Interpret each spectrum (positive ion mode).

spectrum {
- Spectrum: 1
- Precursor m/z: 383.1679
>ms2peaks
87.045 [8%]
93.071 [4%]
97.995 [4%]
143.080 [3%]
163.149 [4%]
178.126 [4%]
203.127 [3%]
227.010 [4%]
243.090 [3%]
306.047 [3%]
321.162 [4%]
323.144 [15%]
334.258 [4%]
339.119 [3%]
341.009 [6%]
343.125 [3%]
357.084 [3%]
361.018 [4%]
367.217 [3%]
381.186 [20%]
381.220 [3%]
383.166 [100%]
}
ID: Ion formula probably C17H28NaO8+. This scan alone may not settle the call. It comes off at 4.7 min.

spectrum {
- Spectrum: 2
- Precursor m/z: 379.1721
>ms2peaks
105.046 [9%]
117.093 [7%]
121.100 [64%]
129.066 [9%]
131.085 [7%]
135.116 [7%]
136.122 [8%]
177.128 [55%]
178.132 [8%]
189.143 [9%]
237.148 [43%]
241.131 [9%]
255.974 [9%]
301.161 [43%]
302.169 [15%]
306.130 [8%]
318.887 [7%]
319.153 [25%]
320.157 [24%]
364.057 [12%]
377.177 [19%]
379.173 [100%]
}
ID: Ion formula probably C18H28NaO7+. It comes off at 4.7 min.

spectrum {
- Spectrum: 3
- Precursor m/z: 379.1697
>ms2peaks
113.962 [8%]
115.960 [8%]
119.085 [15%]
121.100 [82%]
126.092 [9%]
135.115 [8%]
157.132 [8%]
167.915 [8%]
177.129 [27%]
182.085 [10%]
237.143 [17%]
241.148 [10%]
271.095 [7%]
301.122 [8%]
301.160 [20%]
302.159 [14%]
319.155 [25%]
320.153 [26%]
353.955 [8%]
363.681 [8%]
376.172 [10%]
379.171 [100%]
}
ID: Ion formula probably C21H25F2O4+. This scan alone may not settle the call. It comes off at 4.7 min.
Fragment ions: 379.171 C21H25F2O4+ (precursor) | 271.095 C16H15O4+ | 177.129 C9H18FO2+ | 121.100 C9H13+ | 119.085 C9H11+
Candidates for C21H24F2O4 [M+H]+, with the chance of each: CC(F)(F)C(=O)OCC(=O)Oc1ccc(C2C3CC4CC(C3)CC2C4)cc1 0.27 | none of these 0.73

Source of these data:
Sample origin: Homo sapiens
MS platform: maXis impact HD
Study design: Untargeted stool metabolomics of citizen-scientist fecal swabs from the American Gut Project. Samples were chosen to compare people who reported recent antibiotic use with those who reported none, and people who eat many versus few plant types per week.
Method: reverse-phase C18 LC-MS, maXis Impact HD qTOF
Extract: 90% ethanol-water
Material: stool (fecal swab)
Dataset: American Gut Phase 1 - Metabolomics
MassIVE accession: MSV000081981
